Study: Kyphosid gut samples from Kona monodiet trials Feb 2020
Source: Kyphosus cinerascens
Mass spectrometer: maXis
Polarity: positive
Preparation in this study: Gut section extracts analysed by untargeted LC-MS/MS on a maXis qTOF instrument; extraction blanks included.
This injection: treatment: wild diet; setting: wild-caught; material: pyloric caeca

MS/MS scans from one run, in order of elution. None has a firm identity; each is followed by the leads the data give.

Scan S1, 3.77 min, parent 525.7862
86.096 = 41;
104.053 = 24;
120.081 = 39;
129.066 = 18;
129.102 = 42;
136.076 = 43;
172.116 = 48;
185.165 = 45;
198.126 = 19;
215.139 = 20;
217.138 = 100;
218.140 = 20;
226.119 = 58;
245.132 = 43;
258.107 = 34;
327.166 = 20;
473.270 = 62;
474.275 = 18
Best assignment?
Fragments with one fitting formula: 136.076 C8H10NO+, 129.102 C6H13N2O+, 129.066 C5H9N2O2+, 120.081 C8H10N+, 86.096 C5H12N+. Commonly read as 136.076 (tyrosine immonium), 120.081 (phenylalanine immonium), 86.096 (leucine or isoleucine immonium), though other structures fit. Formula: undetermined. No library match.

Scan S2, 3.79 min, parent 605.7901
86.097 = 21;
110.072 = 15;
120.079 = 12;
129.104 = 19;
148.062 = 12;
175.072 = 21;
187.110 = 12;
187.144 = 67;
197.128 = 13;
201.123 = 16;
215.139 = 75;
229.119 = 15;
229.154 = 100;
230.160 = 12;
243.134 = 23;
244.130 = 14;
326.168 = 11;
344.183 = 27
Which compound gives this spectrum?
Fragments with one fitting formula: 148.062 C6H6N5+, 110.072 C5H8N3+, 86.097 C5H12N+. Commonly read as 86.097 (leucine or isoleucine immonium), though other structures fit. Formula: undetermined. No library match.

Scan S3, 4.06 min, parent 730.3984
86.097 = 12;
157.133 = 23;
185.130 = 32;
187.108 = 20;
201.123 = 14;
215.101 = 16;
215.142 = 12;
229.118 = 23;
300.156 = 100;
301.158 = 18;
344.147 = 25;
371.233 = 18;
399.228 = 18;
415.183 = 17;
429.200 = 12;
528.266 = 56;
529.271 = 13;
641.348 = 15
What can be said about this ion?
Fragments with one fitting formula: 157.133 C8H17N2O+, 86.097 C5H12N+. Formula: undetermined. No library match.

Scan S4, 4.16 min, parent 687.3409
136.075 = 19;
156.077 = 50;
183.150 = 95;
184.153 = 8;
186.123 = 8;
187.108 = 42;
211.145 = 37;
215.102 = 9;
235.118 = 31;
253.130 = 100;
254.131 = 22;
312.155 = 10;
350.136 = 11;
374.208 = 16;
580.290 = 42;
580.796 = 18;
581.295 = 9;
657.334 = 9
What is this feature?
Fragments with one fitting formula: 156.077 C6H10N3O2+. Formula: undetermined. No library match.

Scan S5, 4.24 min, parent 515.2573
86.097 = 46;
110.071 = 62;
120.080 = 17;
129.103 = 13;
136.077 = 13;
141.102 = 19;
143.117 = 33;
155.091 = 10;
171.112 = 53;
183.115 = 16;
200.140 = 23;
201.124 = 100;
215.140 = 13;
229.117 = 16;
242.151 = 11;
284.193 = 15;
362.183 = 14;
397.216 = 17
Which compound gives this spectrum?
Fragments with one fitting formula: 129.103 C6H13N2O+, 110.071 C5H8N3+, 86.097 C5H12N+. Commonly read as 110.071 (histidine immonium), 86.097 (leucine or isoleucine immonium), though other structures fit. Formula: undetermined. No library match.

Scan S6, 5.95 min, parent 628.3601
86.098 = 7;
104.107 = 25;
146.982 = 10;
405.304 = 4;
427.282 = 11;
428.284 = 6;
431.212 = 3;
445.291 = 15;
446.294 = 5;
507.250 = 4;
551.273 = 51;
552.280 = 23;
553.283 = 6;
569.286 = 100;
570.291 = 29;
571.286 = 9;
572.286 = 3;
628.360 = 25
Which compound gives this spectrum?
A weak lead: PC 22:2;O, C30H56NO9P, [M+Na]+. Estimated probability 0.69.
Fragment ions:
628.360: C30H56NNaO9P+ (precursor)
569.286: C27H47NaO9P+ loss of C3H9N
146.982: C2H5NaO4P+
104.107: C5H14NO+

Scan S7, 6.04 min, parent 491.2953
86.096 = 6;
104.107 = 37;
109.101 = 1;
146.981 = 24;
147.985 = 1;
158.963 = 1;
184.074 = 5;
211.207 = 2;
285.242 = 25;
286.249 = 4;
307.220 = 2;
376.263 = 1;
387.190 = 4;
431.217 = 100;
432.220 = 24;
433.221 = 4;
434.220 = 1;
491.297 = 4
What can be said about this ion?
A weak lead: LPC 14:0, C22H46NO7P, [M+Na]+. The selected precursor is its M+1 isotope peak. Estimated probability 0.69.

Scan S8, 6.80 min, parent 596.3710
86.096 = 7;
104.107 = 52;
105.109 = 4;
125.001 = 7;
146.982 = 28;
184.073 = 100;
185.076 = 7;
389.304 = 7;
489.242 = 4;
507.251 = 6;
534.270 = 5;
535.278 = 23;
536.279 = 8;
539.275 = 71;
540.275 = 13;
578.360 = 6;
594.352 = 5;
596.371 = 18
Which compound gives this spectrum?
A weak lead: LPC 24:6, C32H54NO7P, [M+H]+. This spectrum alone may not be enough to confirm it. Estimated probability 0.50.
Fragment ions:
596.371: C32H55NO7P+ (precursor)
578.360: C32H53NO6P+ loss of H2O
184.073: C5H15NO4P+
104.107: C5H14NO+
86.096: C5H12N+
